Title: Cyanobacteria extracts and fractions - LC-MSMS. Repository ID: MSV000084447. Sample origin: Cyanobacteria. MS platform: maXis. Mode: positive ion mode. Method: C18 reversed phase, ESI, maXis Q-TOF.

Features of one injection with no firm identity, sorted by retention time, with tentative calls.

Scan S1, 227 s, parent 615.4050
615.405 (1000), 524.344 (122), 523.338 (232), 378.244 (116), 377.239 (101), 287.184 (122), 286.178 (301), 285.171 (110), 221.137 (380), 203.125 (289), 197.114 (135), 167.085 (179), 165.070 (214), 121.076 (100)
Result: Mass differences fit C3H9NO2 to 524.344.

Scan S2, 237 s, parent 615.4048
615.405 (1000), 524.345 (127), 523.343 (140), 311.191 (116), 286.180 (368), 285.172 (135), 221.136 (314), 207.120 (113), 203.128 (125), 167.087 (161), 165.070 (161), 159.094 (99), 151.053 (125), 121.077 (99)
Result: Formula candidates: C32H59N2O7S+, score 0.19.

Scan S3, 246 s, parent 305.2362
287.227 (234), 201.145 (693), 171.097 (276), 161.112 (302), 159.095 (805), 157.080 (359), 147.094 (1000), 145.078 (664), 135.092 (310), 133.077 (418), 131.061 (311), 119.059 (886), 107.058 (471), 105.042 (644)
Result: No confident match or formula.

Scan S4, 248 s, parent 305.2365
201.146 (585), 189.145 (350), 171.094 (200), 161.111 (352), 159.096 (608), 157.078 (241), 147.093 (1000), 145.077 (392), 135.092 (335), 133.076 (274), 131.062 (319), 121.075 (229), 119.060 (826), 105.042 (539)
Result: Unassigned.

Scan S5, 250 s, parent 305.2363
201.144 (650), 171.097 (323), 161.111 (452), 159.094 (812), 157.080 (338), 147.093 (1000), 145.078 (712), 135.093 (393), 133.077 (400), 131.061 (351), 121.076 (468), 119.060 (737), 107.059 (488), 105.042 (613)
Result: No confident match or formula.

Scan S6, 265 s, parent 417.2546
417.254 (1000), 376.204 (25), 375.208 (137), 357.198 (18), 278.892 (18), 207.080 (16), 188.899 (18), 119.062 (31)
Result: Ion formula probably C27H33N2O2+. Confidence 0.66.
Annotated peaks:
  m/z 119.062 C7H7N2+
  m/z 207.080 C15H11O+
  m/z 357.198 C24H25N2O+
  m/z 375.208 C24H27N2O2+
  m/z 417.254 C27H33N2O2+ (precursor)

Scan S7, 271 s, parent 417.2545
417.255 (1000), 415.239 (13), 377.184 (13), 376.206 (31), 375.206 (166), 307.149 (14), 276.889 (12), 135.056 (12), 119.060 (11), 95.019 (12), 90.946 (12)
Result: Mass differences fit C3H6 to 375.206. Formula candidates: C27H33N2O2+, score 0.14.

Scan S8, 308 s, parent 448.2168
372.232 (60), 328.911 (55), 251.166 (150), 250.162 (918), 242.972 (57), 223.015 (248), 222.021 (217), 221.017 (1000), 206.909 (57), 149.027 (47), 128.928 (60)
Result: Formula candidates: C18H35NNaO10+, score 0.11.

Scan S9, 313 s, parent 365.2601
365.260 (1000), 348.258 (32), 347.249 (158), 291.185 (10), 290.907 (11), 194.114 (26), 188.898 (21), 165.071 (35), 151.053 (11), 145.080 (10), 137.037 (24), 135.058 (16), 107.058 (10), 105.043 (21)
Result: Ion formula probably C24H33N2O+. Confidence 0.73.
Ranked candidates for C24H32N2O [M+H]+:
  CC1C=C2CC(O)CCC2(C)C2CCC3(C)C(c4ncccn4)=CCC3C12 (0.13)
  CC12CCC3C(CC=C4CC(O)CCC43C)C1CC=C2Cc1ncccn1 (0.10)
  CC12CCC3C(CC=C4CC(O)CCC43C)C1CC=C2Cc1ccncn1 (0.10)
  CC12CCC3C(CC=C4CC(O)CCC43C)C1CC=C2Cc1cncnc1 (0.08)
  CC1C=C2CC(O)CCC2(C)C2CCC3(C)C(c4ccncn4)=CCC3C12 (0.06)
  not listed (0.53)
Annotated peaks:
  m/z 151.053 C12H7+
  m/z 165.071 C13H9+
  m/z 291.185 C20H23N2+
  m/z 347.249 C24H31N2+
  m/z 365.260 C24H33N2O+ (precursor)

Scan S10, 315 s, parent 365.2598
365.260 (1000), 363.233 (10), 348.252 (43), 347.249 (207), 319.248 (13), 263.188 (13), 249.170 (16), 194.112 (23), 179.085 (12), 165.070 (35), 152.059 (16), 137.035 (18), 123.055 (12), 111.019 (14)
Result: Ion formula probably C24H33N2O+. A better scan would help confirm this. Confidence 0.72.
Ranked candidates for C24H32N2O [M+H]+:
  CC1C=C2CC(O)CCC2(C)C2CCC3(C)C(c4ncccn4)=CCC3C12 (0.08)
  CC12CCC3C(CC=C4CC(O)CCC43C)C1CC=C2Cc1ncccn1 (0.07)
  CC12CCC3C(CC=C4CC(O)CCC43C)C1CC=C2Cc1ccncn1 (0.07)
  CC12CCC3C(CC=C4CC(O)CCC43C)C1CC=C2Cc1cncnc1 (0.05)
  CC1C=C2CC(O)CCC2(C)C2CCC3(C)C(c4ccncn4)=CCC3C12 (0.04)
  not listed (0.69)
Annotated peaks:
  m/z 123.055 C6H7N2O+
  m/z 165.070 C13H9+
  m/z 179.085 C14H11+
  m/z 347.249 C24H31N2+
  m/z 365.260 C24H33N2O+ (precursor)

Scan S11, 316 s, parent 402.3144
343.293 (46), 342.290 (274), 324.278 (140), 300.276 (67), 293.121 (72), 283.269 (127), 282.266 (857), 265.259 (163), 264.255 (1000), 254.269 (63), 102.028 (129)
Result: Mass differences fit C2H4O2 to 342.290. Formula candidates: C24H40N3O2+, score 0.25.

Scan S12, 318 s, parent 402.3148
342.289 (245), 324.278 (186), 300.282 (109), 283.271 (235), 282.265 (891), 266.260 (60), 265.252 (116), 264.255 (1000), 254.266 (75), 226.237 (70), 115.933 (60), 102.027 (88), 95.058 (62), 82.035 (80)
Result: Formula candidates: C24H40N3O2+, score 0.09.

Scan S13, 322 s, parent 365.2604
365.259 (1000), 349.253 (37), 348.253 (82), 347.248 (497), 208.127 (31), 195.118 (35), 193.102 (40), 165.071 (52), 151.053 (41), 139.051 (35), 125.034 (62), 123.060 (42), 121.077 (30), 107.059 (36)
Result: Ion formula probably C24H33N2O+. A better scan would help confirm this. Confidence 0.72.
Ranked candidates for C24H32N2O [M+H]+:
  CC1C=C2CC(O)CCC2(C)C2CCC3(C)C(c4ncccn4)=CCC3C12 (0.08)
  CC12CCC3C(CC=C4CC(O)CCC43C)C1CC=C2Cc1ncccn1 (0.07)
  CC12CCC3C(CC=C4CC(O)CCC43C)C1CC=C2Cc1ccncn1 (0.07)
  CC12CCC3C(CC=C4CC(O)CCC43C)C1CC=C2Cc1cncnc1 (0.05)
  CC1C=C2CC(O)CCC2(C)C2CCC3(C)C(c4ccncn4)=CCC3C12 (0.04)
  not listed (0.69)
Annotated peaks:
  m/z 107.059 C6H7N2+
  m/z 121.077 C7H9N2+
  m/z 151.053 C12H7+
  m/z 165.071 C13H9+
  m/z 193.102 C15H13+
  m/z 195.118 C15H15+
  m/z 347.248 C24H31N2+
  m/z 365.259 C24H33N2O+ (precursor)

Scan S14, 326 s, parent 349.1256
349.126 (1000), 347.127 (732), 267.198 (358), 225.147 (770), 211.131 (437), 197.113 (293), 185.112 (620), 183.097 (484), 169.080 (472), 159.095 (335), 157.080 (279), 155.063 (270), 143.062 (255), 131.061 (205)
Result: No confident match or formula.

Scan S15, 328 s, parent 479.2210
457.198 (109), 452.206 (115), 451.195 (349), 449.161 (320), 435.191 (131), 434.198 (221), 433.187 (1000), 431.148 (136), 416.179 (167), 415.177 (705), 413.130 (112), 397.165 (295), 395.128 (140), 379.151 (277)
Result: Mass differences fit HCN to 452.206, CH3NO to 434.198.

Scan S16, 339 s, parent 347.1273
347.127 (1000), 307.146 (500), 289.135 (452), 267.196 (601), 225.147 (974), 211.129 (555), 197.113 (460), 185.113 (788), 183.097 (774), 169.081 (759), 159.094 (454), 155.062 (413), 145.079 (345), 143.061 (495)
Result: Unknown.

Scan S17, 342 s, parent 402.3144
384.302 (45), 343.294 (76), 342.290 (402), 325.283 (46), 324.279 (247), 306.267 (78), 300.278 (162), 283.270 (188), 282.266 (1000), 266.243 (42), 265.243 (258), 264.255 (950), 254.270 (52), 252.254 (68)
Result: Mass differences fit C2H4O2 to 342.290. Formula candidates: C24H40N3O2+, score 0.19.

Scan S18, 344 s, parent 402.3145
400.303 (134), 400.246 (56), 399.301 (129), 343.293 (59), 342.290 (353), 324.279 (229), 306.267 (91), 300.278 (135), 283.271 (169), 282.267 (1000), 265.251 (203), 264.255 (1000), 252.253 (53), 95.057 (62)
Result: Mass differences fit C2H4O2 to 342.290. Formula candidates: C24H40N3O2+, score 0.19.

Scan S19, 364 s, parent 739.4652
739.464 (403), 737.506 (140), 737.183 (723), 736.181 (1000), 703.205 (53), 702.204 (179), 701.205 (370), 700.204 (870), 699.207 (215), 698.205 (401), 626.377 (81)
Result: Composition C39H64N4NaO8+; not identified further. A better scan would help confirm this. Much of the strong signal is not assigned to this ion.

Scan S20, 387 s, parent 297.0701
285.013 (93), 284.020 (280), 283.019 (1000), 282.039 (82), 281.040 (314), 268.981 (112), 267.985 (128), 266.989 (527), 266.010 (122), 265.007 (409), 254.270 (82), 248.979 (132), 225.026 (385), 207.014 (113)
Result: Reads as metal adduct ion. Confidence 0.70.

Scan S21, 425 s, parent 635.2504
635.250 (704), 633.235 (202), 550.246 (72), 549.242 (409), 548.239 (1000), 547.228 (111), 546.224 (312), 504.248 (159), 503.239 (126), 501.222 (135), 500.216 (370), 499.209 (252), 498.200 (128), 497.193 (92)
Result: Formula candidates: C35H39O11+, score 0.17.

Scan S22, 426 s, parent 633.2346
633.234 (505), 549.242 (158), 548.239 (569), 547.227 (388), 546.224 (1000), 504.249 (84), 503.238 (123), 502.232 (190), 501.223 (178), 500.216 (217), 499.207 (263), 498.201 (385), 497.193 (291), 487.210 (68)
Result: Formula candidates: C35H37O11+, score 0.18.

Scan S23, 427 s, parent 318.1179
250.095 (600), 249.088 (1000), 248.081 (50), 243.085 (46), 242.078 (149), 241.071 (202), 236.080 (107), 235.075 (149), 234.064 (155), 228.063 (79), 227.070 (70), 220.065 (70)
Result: Reads as metal adduct ion. Confidence 0.76.

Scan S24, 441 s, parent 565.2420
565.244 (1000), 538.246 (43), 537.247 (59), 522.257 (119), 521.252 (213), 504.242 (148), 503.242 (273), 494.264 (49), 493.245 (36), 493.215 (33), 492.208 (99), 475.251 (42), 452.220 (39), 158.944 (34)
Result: Mass differences fit CO to 537.247, CO2 to 521.252.

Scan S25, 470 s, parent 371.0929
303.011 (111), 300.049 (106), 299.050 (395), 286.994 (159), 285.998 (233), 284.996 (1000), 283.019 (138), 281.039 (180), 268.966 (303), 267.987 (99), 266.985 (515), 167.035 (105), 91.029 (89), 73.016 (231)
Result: Formula candidates: C15H19N2O7S+, score 0.11.

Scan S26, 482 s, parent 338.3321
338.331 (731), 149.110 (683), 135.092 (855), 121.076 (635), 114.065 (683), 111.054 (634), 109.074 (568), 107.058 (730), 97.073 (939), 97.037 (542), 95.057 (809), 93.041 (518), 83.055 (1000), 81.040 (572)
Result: Unknown.

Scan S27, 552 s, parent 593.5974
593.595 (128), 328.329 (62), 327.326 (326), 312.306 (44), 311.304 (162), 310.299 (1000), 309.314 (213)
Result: Formula candidates: C38H77N2O2+, score 0.25.

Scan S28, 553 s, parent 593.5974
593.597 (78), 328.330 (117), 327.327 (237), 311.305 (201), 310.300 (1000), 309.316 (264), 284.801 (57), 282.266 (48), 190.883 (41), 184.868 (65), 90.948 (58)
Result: Formula candidates: C38H77N2O2+, score 0.53. If right, neutral C38H76N2O2, [M+H]+. If C38H77N2O2+: fragments: 327.327 C21H43O2+, 309.316 C21H41O+.

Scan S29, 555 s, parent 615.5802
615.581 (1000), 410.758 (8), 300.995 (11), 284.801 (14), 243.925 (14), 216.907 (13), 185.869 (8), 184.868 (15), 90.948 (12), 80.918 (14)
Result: Reads as inorganic or metal-containing ion. A better scan would help confirm this. Confidence 0.78.
